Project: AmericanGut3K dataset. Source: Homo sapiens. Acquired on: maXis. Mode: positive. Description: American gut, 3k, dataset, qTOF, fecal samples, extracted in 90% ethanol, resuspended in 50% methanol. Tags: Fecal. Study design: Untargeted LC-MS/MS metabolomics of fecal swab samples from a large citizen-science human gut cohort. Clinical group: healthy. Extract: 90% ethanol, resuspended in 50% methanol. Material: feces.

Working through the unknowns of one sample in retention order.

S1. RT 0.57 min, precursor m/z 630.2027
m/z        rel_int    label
194.0756   21
228.0840   27
256.0831   41
431.1628   41
471.1032   23
514.2012   100        C24H34O12+•
515.1944   83         C23H33NO12+•
568.2394   27
569.2080   23         C26H35NO13+•
585.4833   23
What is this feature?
Ion formula probably C27H36NO16+. Estimated probability 0.60.

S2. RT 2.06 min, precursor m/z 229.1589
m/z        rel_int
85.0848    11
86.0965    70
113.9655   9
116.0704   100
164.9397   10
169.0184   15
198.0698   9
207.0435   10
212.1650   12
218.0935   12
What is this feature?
No confident match or formula.

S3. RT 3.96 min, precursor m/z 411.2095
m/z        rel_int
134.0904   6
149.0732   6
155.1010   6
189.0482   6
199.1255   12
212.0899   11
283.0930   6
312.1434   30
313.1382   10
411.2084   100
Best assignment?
Ion formula probably C18H32N2NaO7+. This ion alone may not settle the call.
